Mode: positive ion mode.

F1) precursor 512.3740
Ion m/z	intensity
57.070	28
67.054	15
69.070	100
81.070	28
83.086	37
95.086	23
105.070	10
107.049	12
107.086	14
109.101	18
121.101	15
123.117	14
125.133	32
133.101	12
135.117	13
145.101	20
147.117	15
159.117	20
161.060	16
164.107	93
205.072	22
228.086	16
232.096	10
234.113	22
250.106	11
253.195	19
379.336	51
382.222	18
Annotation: Best ion formula, uncertain: C32H50NO4+. RT 8.2 min.
Ranked candidates for C32H49NO4 [M+H]+: 0.35 1-(ergostan-3beta-yl)-aspartate, CC(C)C(C)C=CC(C)C1CCC2C3=CC=C4CC(OC(=O)C(N)CC(=O)O)CCC4(C)C3CCC21C | 0.65 not listed
Fragment ions: 379.336 C28H43+ | 253.195 C19H25+ | 234.113 C13H16NO3+ | 232.096 C13H14NO3+ | 164.107 C10H14NO+ | 161.060 C10H9O2+ | 159.117 C12H15+ | 147.117 C11H15+ | 145.101 C11H13+ | 135.117 C10H15+ | 133.101 C10H13+ | 125.133 C9H17+ | 123.117 C9H15+ | 121.101 C9H13+ | 109.101 C8H13+ | 107.086 C8H11+ | 107.049 C7H7O+ | 105.070 C8H9+ | 95.086 C7H11+ | 83.086 C6H11+ | 81.070 C6H9+ | 69.070 C5H9+ | 67.054 C5H7+ | 57.070 C4H9+

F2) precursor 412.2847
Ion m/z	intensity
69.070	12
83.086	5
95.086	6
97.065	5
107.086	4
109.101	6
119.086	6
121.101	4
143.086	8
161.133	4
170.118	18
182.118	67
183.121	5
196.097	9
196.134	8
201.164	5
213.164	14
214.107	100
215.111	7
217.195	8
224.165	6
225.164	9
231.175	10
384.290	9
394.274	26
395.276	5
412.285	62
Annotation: The ion is C26H38NO3+. Likely class: Prenol lipids. RT 7.7 min.
Fragment ions: 412.285 C26H38NO3+ precursor | 394.274 C26H36NO2+ (H2O lost) | 384.290 C25H38NO2+ (CO lost) | 231.175 C16H23O+ | 225.164 C17H21+ | 224.165 C13H22NO2+ | 217.195 C16H25+ | 213.164 C16H21+ | 201.164 C15H21+ | 196.134 C11H18NO2+ | 196.097 C10H14NO3+ | 182.118 C10H16NO2+ | 170.118 C9H16NO2+ | 161.133 C12H17+ | 143.086 C11H11+ | 121.101 C9H13+ | 119.086 C9H11+ | 109.101 C8H13+ | 107.086 C8H11+ | 97.065 C6H9O+ | 95.086 C7H11+ | 83.086 C6H11+ | 69.070 C5H9+

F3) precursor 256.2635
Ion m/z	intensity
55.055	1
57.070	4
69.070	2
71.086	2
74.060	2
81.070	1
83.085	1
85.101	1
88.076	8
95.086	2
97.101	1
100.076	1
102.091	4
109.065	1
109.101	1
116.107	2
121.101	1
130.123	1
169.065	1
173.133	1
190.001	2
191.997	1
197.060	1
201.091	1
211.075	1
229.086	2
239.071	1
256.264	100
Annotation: Likely Palmitamide, CCCCCCCCCCCCCCCC(N)=O or a close isomer (C16H33NO, [M+H]+). Likely class: Fatty Acyls. RT 7.9 min.
Ranked candidates for C16H33NO [M+H]+: 0.84 Palmitamide, CCCCCCCCCCCCCCCC(N)=O | 0.16 not listed
Fragment ions: 256.264 C16H34NO+ precursor | 130.123 C7H16NO+ | 121.101 C9H13+ | 116.107 C6H14NO+ | 109.101 C8H13+ | 102.091 C5H12NO+ | 100.076 C5H10NO+ | 97.101 C7H13+ | 95.086 C7H11+ | 88.076 C4H10NO+ | 85.101 C6H13+ | 83.085 C6H11+ | 81.070 C6H9+ | 74.060 C3H8NO+ | 71.086 C5H11+ | 69.070 C5H9+ | 57.070 C4H9+ | 55.055 C4H7+

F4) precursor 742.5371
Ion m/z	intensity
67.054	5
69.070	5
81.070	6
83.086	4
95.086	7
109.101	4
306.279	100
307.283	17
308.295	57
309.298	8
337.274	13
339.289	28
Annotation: Tentatively LNAPE 18:1/N-18:2, CCCCCC=CCC=CCCCCCCCC(=O)NCCOP(=O)(O)OCC(O)COC(=O)CCCCCCCC=CCCCCCCCC or a related isomer (C41H76NO8P, [M+H]+). Likely class: Glycerophospholipids. RT 7.8 min.
Ranked candidates for C41H76NO8P [M+H]+: 0.56 LNAPE 18:1/N-18:2, CCCCCC=CCC=CCCCCCCCC(=O)NCCOP(=O)(O)OCC(O)COC(=O)CCCCCCCC=CCCCCCCCC | 0.44 not listed
Fragment ions: 339.289 C21H39O3+ | 337.274 C21H37O3+ | 308.295 C20H38NO+ | 306.279 C20H36NO+ | 109.101 C8H13+ | 95.086 C7H11+ | 83.086 C6H11+ | 81.070 C6H9+ | 69.070 C5H9+ | 67.054 C5H7+

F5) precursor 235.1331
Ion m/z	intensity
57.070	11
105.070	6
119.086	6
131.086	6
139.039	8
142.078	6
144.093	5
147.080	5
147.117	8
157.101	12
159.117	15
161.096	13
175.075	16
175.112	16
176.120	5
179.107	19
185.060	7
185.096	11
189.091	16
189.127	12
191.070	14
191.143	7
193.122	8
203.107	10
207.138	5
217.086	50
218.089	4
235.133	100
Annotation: The ion is C14H19O3+. Likely class: Pyrans. RT 7.7 min.
Ranked candidates for C14H18O3 [M+H]+: 0.11 Phomenin B, CC=C(C)C=C(C)c1cc(OC)c(C)c(=O)o1 | 0.07 CC=C(C)C=C(C)c1oc(=O)cc(OC)c1C | 0.82 not listed
Fragment ions: 235.133 C14H19O3+ precursor | 207.138 C13H19O2+ (CO lost) | 203.107 C13H15O2+ (CH4O lost) | 193.122 C12H17O2+ (C2H2O lost) | 191.143 C13H19O+ (CO2 lost) | 191.070 C11H11O3+ (C3H8 lost) | 189.127 C13H17O+ (CH2O2 lost) | 189.091 C12H13O2+ (C2H6O lost) | 185.096 C13H13O+ (CH6O2 lost) | 179.107 C11H15O2+ (C3H4O lost) | 176.120 C12H16O+• | 175.112 C12H15O+ (C2H4O2 lost) | 175.075 C11H11O2+ (C3H8O lost) | 161.096 C11H13O+ (C3H6O2 lost) | 159.117 C12H15+ (C2H4O3 lost) | 157.101 C12H13+ (C2H6O3 lost) | 147.117 C11H15+ (C3H4O3 lost) | 147.080 C10H11O+ (C4H8O2 lost) | 142.078 C11H10+• | 139.039 C7H7O3+ (C7H12 lost) | 131.086 C10H11+ | 119.086 C9H11+ | 105.070 C8H9+ | 57.070 C4H9+

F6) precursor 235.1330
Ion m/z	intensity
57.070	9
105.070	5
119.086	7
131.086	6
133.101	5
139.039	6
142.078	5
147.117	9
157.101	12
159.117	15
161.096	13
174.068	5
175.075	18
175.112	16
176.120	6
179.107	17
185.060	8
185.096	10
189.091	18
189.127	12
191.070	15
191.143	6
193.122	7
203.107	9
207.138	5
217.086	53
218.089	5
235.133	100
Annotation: The ion is C14H19O3+. Likely class: Pyrans. RT 7.9 min.
Ranked candidates for C14H18O3 [M+H]+: 0.11 Phomenin B, CC=C(C)C=C(C)c1cc(OC)c(C)c(=O)o1 | 0.07 CC=C(C)C=C(C)c1oc(=O)cc(OC)c1C | 0.82 not listed
Fragment ions: 235.133 C14H19O3+ precursor | 207.138 C13H19O2+ (CO lost) | 203.107 C13H15O2+ (CH4O lost) | 193.122 C12H17O2+ (C2H2O lost) | 191.143 C13H19O+ (CO2 lost) | 191.070 C11H11O3+ (C3H8 lost) | 189.127 C13H17O+ (CH2O2 lost) | 189.091 C12H13O2+ (C2H6O lost) | 185.096 C13H13O+ (CH6O2 lost) | 179.107 C11H15O2+ (C3H4O lost) | 176.120 C12H16O+• | 175.112 C12H15O+ (C2H4O2 lost) | 175.075 C11H11O2+ (C3H8O lost) | 161.096 C11H13O+ (C3H6O2 lost) | 159.117 C12H15+ (C2H4O3 lost) | 157.101 C12H13+ (C2H6O3 lost) | 147.117 C11H15+ (C3H4O3 lost) | 139.039 C7H7O3+ (C7H12 lost) | 133.101 C10H13+ | 131.086 C10H11+ | 119.086 C9H11+ | 105.070 C8H9+ | 57.070 C4H9+

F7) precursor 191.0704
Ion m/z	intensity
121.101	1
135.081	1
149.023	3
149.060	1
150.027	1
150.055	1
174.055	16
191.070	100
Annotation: Reads as calcium adduct ion (CaC5H15N2O3+). RT 8.2 min.

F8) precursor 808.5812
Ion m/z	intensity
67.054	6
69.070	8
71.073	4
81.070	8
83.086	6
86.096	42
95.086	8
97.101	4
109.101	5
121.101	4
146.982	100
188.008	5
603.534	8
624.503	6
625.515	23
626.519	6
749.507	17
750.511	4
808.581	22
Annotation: Ion C44H84NNaO8P+, likely [M+Na]+ of C44H84NO8P; structure open. Likely class: Glycerophospholipids. RT 8.0 min.
Fragment ions: 808.581 C44H84NNaO8P+ precursor | 749.507 C41H75NaO8P+ (C3H9N lost) | 188.008 C4H8NNaO4P+ | 146.982 C2H5NaO4P+ | 121.101 C9H13+ | 109.101 C8H13+ | 97.101 C7H13+ | 95.086 C7H11+ | 86.096 C5H12N+ | 83.086 C6H11+ | 81.070 C6H9+ | 69.070 C5H9+ | 67.054 C5H7+

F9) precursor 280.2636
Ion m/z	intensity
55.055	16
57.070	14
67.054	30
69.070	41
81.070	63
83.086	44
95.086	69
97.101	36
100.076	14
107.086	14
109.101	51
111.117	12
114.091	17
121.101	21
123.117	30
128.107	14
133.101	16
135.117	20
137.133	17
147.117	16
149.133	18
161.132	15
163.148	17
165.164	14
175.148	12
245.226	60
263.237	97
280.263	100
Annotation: Tentatively the lipid FA 18:2 amide (C18H33NO, [M+H]+). RT 7.6 min.
Fragment ions: 280.263 C18H34NO+ precursor | 263.237 C18H31O+ (NH3 lost) | 245.226 C18H29+ (H2O + NH3 lost) | 165.164 C12H21+ | 163.148 C12H19+ | 149.133 C11H17+ | 147.117 C11H15+ | 137.133 C10H17+ | 135.117 C10H15+ | 133.101 C10H13+ | 128.107 C7H14NO+ | 123.117 C9H15+ | 121.101 C9H13+ | 114.091 C6H12NO+ | 111.117 C8H15+ | 109.101 C8H13+ | 107.086 C8H11+ | 100.076 C5H10NO+ | 97.101 C7H13+ | 95.086 C7H11+ | 83.086 C6H11+ | 81.070 C6H9+ | 69.070 C5H9+ | 67.054 C5H7+ | 57.070 C4H9+ | 55.055 C4H7+

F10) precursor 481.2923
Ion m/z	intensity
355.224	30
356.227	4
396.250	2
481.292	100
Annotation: Ion C28H42NaO5+, likely [M+Na]+ of C28H42O5; structure open. Likely class: Prenol lipids. RT 7.9 min.
Ranked candidates for C28H42O5 [M+Na]+: 0.30 Chaxine B, CC(C)C(C)C=CC(C)C1CCC2C(=CC(=O)OC3(C)CCC(O)CC3=O)C(=O)CCC21C | 0.05 CC(C)C(C)C=CC(C)C1CCC2C(=CC(=O)OC3CCC(C)(O)C(=O)C3)C(=O)CCC21C | 0.65 not listed
Fragment ions: 481.292 C28H42NaO5+ precursor | 355.224 C21H32NaO3+

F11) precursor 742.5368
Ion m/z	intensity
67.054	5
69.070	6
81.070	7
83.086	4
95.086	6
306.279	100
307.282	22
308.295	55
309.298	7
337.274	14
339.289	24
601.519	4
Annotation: Tentatively LNAPE 18:1/N-18:2, CCCCCC=CCC=CCCCCCCCC(=O)NCCOP(=O)(O)OCC(O)COC(=O)CCCCCCCC=CCCCCCCCC or a related isomer (C41H76NO8P, [M+H]+). Likely class: Glycerophospholipids. RT 8.3 min.
Ranked candidates for C41H76NO8P [M+H]+: 0.56 LNAPE 18:1/N-18:2, CCCCCC=CCC=CCCCCCCCC(=O)NCCOP(=O)(O)OCC(O)COC(=O)CCCCCCCC=CCCCCCCCC | 0.44 not listed
Fragment ions: 601.519 C39H69O4+ | 339.289 C21H39O3+ | 337.274 C21H37O3+ | 308.295 C20H38NO+ | 306.279 C20H36NO+ | 95.086 C7H11+ | 83.086 C6H11+ | 81.070 C6H9+ | 69.070 C5H9+ | 67.054 C5H7+

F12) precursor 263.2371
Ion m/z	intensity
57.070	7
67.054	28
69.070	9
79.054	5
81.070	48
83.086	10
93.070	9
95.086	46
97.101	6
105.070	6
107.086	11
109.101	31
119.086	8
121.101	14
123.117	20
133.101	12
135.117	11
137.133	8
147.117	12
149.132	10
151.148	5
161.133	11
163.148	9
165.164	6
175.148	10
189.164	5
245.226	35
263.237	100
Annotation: The ion is C18H31O+. Likely class: Fatty Acyls. RT 8.2 min.
Fragment ions: 263.237 C18H31O+ precursor | 245.226 C18H29+ (H2O lost) | 189.164 C14H21+ (C4H10O lost) | 175.148 C13H19+ (C5H12O lost) | 165.164 C12H21+ (C6H10O lost) | 163.148 C12H19+ | 161.133 C12H17+ | 151.148 C11H19+ | 149.132 C11H17+ | 147.117 C11H15+ | 137.133 C10H17+ | 135.117 C10H15+ | 133.101 C10H13+ | 123.117 C9H15+ | 121.101 C9H13+ | 119.086 C9H11+ | 109.101 C8H13+ | 107.086 C8H11+ | 105.070 C8H9+ | 97.101 C7H13+ | 95.086 C7H11+ | 93.070 C7H9+ | 83.086 C6H11+ | 81.070 C6H9+ | 79.054 C6H7+ | 69.070 C5H9+ | 67.054 C5H7+ | 57.070 C4H9+

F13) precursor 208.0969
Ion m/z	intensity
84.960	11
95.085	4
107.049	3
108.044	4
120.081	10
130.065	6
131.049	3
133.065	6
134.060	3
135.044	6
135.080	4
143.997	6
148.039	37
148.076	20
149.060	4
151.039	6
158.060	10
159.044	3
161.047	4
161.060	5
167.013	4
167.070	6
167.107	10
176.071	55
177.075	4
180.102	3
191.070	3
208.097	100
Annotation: Ion C11H14NO3+, likely [M+H]+ of C11H13NO3; structure open. RT 7.9 min.
Fragment ions: 208.097 C11H14NO3+ precursor | 191.070 C11H11O3+ (NH3 lost) | 180.102 C10H14NO2+ (CO lost) | 176.071 C10H10NO2+ (CH4O lost) | 167.070 C9H11O3+ (C2H3N lost) | 161.060 C10H9O2+ (CH5NO lost) | 159.044 C10H7O2+ (CH7NO lost) | 158.060 C10H8NO+ (CH6O2 lost) | 151.039 C8H7O3+ (C3H7N lost) | 149.060 C9H9O2+ (C2H5NO lost) | 148.076 C9H10NO+ (C2H4O2 lost) | 148.039 C8H6NO2+ (C3H8O lost) | 135.080 C9H11O+ (C2H3NO2 lost) | 135.044 C8H7O2+ (C3H7NO lost) | 134.060 C8H8NO+ (C3H6O2 lost) | 133.065 C9H9O+ (C2H5NO2 lost) | 131.049 C9H7O+ (C2H7NO2 lost) | 130.065 C9H8N+ (C2H6O3 lost) | 120.081 C8H10N+ (C3H4O3 lost) | 108.044 C6H6NO+ | 107.049 C7H7O+ | 95.085 C7H11+

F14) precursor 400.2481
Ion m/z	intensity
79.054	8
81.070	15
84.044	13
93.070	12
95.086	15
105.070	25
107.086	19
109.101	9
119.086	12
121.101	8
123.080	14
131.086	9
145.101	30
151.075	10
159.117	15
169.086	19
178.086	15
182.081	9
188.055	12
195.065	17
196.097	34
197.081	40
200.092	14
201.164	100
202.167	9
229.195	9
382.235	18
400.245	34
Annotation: Ion C24H34NO4+, likely [M+H]+ of C24H33NO4; structure open. RT 8.2 min.
Ranked candidates for C24H33NO4 [M+H]+: 0.30 Altersetin, CC=CC=CC1C=CC2CC(C)CCC2C1(C)C(O)=C1C(=O)NC(C(C)O)C1=O | 0.19 CC=CC=CC1C=CC2CC(C)CCC2C1(C)C(O)=C1C(=O)C(CO)N(C)C1=O | 0.51 not listed
Fragment ions: 400.245 C24H34NO4+ precursor | 229.195 C17H25+ | 201.164 C15H21+ | 200.092 C9H14NO4+ | 197.081 C10H13O4+ | 196.097 C10H14NO3+ | 195.065 C10H11O4+ | 182.081 C9H12NO3+ | 178.086 C10H12NO2+ | 169.086 C9H13O3+ | 159.117 C12H15+ | 151.075 C9H11O2+ | 145.101 C11H13+ | 131.086 C10H11+ | 123.080 C8H11O+ | 121.101 C9H13+ | 119.086 C9H11+ | 109.101 C8H13+ | 107.086 C8H11+ | 105.070 C8H9+ | 95.086 C7H11+ | 93.070 C7H9+ | 84.044 C4H6NO+ | 81.070 C6H9+ | 79.054 C6H7+

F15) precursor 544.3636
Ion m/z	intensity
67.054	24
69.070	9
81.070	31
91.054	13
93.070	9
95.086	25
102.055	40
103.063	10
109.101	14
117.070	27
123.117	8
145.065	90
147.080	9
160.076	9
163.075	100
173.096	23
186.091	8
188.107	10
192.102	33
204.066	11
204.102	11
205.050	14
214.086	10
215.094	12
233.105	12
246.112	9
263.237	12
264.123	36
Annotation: Best ion formula, uncertain: C32H50NO6+. RT 7.9 min.
Fragment ions: 264.123 C14H18NO4+ | 263.237 C18H31O+ | 246.112 C14H16NO3+ | 233.105 C13H15NO3+• | 215.094 C13H13NO2+• | 214.086 C13H12NO2+ | 205.050 C11H9O4+ | 204.102 C12H14NO2+ | 204.066 C11H10NO3+ | 192.102 C11H14NO2+ | 188.107 C12H14NO+ | 186.091 C12H12NO+ | 173.096 C12H13O+ | 163.075 C10H11O2+ | 160.076 C10H10NO+ | 147.080 C10H11O+ | 145.065 C10H9O+ | 123.117 C9H15+ | 117.070 C9H9+ | 109.101 C8H13+ | 102.055 C4H8NO2+ | 95.086 C7H11+ | 93.070 C7H9+ | 91.054 C7H7+ | 81.070 C6H9+ | 69.070 C5H9+ | 67.054 C5H7+

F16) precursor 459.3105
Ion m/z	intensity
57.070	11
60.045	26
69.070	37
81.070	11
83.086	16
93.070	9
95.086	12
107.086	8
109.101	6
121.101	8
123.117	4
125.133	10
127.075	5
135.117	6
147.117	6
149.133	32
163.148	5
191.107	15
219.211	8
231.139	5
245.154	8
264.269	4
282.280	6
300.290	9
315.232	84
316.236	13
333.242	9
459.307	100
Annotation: Fragments with one fitting formula: 163.148 C12H19+, 149.133 C11H17+, 147.117 C11H15+, 135.117 C10H15+, 127.075 C7H11O2+, 125.133 C9H17+, 123.117 C9H15+, 121.101 C9H13+, 109.101 C8H13+, 107.086 C8H11+, 95.086 C7H11+, 93.070 C7H9+, 83.086 C6H11+, 81.070 C6H9+, 69.070 C5H9+, 60.045 C2H6NO+, 57.070 C4H9+. RT 8.1 min.

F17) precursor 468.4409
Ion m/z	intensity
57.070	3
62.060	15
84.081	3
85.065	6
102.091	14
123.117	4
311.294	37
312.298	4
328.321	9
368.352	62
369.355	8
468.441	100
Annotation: Likely CCCCCCCCCCCCCCCCCC(=O)OCCN1C(C)(C)CC(O)CC1(C)C or a close isomer (C29H57NO3, [M+H]+). Likely class: Fatty Acyls. RT 8.0 min.
Ranked candidates for C29H57NO3 [M+H]+: 0.72 CCCCCCCCCCCCCCCCCC(=O)OCCN1C(C)(C)CC(O)CC1(C)C | 0.28 not listed
Fragment ions: 468.441 C29H58NO3+ precursor | 368.352 C23H46NO2+ | 328.321 C20H42NO2+ | 311.294 C20H39O2+ | 123.117 C9H15+ | 102.091 C5H12NO+ | 85.065 C5H9O+ | 84.081 C5H10N+ | 62.060 C2H8NO+ | 57.070 C4H9+

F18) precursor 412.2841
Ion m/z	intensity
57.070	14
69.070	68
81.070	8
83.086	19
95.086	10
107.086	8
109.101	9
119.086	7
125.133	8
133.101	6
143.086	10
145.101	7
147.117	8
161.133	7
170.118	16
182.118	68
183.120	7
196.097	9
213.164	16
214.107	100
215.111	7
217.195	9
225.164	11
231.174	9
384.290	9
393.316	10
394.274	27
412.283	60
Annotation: The ion is C26H38NO3+. Likely class: Prenol lipids. RT 7.9 min.
Fragment ions: 412.283 C26H38NO3+ precursor | 394.274 C26H36NO2+ (H2O lost) | 384.290 C25H38NO2+ (CO lost) | 231.174 C16H23O+ | 225.164 C17H21+ | 217.195 C16H25+ | 213.164 C16H21+ | 196.097 C10H14NO3+ | 182.118 C10H16NO2+ | 170.118 C9H16NO2+ | 161.133 C12H17+ | 147.117 C11H15+ | 145.101 C11H13+ | 143.086 C11H11+ | 133.101 C10H13+ | 125.133 C9H17+ | 119.086 C9H11+ | 109.101 C8H13+ | 107.086 C8H11+ | 95.086 C7H11+ | 83.086 C6H11+ | 81.070 C6H9+ | 69.070 C5H9+ | 57.070 C4H9+

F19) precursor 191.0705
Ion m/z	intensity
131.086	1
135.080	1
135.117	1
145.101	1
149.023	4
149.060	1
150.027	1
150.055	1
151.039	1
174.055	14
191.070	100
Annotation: The ion is C11H11O3+. Possibly formed in the source. RT 7.7 min.

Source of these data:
Sample origin: Alternaria
Acquired on: Q Exactive
Material: fungal culture extract
Extract: ethyl acetate
Method: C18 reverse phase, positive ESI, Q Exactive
Time: 3 weeks
Study: Chemical and Genetic Fungal Diversity
